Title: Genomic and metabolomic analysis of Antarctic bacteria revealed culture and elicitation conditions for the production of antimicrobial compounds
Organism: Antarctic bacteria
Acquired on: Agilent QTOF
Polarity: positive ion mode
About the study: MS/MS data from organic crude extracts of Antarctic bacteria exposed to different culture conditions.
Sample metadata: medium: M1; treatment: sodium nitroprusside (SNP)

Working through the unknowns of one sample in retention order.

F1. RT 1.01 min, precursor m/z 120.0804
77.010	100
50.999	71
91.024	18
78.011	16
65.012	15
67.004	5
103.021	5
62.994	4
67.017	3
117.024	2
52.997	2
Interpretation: Best ion formula, uncertain: C8H10N+. A better scan would help confirm this. Some main peaks are unassigned, so the spectrum may be mixed.

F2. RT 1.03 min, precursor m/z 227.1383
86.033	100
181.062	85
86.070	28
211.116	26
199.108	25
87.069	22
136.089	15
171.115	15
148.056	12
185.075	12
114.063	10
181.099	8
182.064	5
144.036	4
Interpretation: Best ion formula, uncertain: C11H19N2O3+. A better scan would help confirm this.

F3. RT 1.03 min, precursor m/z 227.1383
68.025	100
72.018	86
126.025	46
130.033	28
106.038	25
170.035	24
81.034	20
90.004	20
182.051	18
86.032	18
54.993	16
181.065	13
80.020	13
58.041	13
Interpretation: Best ion formula, uncertain: C11H19N2O3+. A better scan would help confirm this. Some main peaks are unassigned, so the spectrum may be mixed.

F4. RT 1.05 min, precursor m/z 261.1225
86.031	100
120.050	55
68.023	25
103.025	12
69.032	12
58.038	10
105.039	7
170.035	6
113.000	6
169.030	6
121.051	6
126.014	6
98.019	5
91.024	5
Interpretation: Ion formula C14H17N2O3+; adduct and structure open. A better scan would help confirm this. Some main peaks are unassigned, so the spectrum may be mixed.

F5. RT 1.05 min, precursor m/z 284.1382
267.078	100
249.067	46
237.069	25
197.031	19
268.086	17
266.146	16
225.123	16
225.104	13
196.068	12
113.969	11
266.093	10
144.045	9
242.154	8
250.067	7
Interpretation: Best ion formula, uncertain: C16H18N3O2+. A better scan would help confirm this.

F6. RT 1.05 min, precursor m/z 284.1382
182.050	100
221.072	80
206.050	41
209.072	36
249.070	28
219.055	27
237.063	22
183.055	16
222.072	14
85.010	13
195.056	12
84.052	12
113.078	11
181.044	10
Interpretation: Best ion formula, uncertain: C16H18N3O2+. A better scan would help confirm this. Some main peaks are unassigned, so the spectrum may be mixed.

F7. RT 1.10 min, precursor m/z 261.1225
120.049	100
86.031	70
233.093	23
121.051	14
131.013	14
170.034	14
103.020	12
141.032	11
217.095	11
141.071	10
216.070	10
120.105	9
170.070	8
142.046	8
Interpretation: Ion formula C14H17N2O3+; adduct and structure open. A better scan would help confirm this.

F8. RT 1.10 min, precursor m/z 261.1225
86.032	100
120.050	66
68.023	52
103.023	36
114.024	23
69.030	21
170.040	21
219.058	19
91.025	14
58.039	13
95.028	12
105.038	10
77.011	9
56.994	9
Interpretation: Ion formula C14H17N2O3+; adduct and structure open. A better scan would help confirm this. Some main peaks are unassigned, so the spectrum may be mixed.

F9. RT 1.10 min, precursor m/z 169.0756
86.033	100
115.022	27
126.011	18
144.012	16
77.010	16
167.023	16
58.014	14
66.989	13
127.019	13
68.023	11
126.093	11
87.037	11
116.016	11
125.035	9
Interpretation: Ion formula C11H9N2+; adduct and structure open. A better scan would help confirm this.

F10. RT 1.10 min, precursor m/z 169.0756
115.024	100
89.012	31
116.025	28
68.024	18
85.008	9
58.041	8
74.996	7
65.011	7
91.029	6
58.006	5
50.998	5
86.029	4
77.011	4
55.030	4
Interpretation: Ion formula C11H9N2+; adduct and structure open. A better scan would help confirm this. Some main peaks are unassigned, so the spectrum may be mixed.

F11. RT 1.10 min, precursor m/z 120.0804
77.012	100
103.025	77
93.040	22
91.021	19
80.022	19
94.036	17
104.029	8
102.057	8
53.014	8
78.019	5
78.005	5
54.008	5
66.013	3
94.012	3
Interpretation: Best ion formula, uncertain: C8H10N+. Some main peaks are unassigned, so the spectrum may be mixed.

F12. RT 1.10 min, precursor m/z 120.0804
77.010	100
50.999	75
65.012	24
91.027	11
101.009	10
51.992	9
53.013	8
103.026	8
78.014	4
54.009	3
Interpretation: Best ion formula, uncertain: C8H10N+. A better scan would help confirm this. Some main peaks are unassigned, so the spectrum may be mixed.

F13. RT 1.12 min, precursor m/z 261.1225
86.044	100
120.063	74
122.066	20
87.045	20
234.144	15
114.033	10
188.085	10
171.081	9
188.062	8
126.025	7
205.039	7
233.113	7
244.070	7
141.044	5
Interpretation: Best ion formula, uncertain: C14H17N2O3+. A better scan would help confirm this.

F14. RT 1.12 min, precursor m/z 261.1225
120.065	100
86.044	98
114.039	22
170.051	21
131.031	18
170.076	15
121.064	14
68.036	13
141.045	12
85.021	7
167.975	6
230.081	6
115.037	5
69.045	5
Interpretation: Best ion formula, uncertain: C14H17N2O3+. A better scan would help confirm this.

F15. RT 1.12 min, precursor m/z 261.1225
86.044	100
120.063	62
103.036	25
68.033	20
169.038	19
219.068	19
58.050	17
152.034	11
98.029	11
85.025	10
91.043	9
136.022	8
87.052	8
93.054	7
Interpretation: Best ion formula, uncertain: C14H17N2O3+. A better scan would help confirm this. Some main peaks are unassigned, so the spectrum may be mixed.

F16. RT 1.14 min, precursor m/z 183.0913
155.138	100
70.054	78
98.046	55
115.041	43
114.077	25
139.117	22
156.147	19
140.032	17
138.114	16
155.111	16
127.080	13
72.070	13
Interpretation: Ion formula C12H11N2+; adduct and structure open. A better scan would help confirm this.

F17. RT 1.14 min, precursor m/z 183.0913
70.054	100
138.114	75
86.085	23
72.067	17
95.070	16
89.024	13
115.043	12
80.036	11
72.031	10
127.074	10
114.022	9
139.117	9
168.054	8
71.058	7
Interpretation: Ion formula C12H11N2+; adduct and structure open. A better scan would help confirm this.

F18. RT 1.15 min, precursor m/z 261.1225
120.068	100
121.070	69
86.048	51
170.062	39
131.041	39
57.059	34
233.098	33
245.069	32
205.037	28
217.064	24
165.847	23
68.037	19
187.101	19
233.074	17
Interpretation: Ion formula C14H17N2O3+; adduct and structure open. A better scan would help confirm this.

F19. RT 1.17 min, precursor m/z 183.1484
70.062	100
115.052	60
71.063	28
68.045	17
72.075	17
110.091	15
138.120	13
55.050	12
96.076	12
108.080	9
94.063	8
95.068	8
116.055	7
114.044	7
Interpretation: Ion formula C10H19N2O+; adduct and structure open. A better scan would help confirm this. Some main peaks are unassigned, so the spectrum may be mixed.

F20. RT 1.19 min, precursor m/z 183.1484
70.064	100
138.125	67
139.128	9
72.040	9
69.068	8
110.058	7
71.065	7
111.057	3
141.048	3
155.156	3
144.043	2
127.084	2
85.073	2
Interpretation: Ion formula C10H19N2O+; adduct and structure open. Likely class: Carboxylic acids and derivatives. A better scan would help confirm this. Confidence 0.92.
Annotated peaks: m/z 70.064 C4H8N+ loss of C6H11NO; m/z 110.058 C6H8NO+ loss of C4H11N

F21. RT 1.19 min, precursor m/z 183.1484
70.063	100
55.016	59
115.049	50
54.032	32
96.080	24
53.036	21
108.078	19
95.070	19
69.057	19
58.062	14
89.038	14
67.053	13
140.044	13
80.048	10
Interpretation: Best ion formula, uncertain: C10H19N2O+. Some main peaks are unassigned, so the spectrum may be mixed.

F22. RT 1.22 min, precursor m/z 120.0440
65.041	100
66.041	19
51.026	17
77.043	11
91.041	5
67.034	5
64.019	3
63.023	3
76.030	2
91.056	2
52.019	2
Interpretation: Ion formula C7H6NO+; adduct and structure open. A better scan would help confirm this. Some main peaks are unassigned, so the spectrum may be mixed.

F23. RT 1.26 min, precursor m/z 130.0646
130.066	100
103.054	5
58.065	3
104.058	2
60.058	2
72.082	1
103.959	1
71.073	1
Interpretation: Ion formula C9H8N+; adduct and structure open.

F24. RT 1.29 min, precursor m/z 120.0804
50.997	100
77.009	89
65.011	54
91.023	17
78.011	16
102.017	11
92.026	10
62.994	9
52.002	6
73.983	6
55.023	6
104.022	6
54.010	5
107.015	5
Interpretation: Best ion formula, uncertain: C8H10N+. A better scan would help confirm this. Some main peaks are unassigned, so the spectrum may be mixed.

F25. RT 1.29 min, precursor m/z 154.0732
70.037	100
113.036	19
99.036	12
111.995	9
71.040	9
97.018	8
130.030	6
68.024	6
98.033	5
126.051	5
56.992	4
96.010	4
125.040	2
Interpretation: Best ion formula, uncertain: C5H8N5O+. A better scan would help confirm this.

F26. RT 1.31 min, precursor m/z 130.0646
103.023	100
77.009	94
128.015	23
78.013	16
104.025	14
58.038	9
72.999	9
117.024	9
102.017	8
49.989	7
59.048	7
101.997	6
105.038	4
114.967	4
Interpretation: Best ion formula, uncertain: C9H8N+. A better scan would help confirm this.

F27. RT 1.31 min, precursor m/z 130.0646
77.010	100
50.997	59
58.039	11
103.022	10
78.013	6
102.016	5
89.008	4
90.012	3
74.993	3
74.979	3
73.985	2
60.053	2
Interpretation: Ion formula C9H8N+; adduct and structure open. A better scan would help confirm this. Some main peaks are unassigned, so the spectrum may be mixed.

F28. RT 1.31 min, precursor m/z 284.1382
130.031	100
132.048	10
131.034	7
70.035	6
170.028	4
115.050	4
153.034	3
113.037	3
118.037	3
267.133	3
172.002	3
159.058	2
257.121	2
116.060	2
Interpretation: Ion formula C16H18N3O2+; adduct and structure open. A better scan would help confirm this. Some main peaks are unassigned, so the spectrum may be mixed.

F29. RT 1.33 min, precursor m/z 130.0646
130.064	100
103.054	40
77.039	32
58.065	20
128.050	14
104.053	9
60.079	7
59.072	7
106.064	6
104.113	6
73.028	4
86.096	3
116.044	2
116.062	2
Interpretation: Ion formula C9H8N+; adduct and structure open.
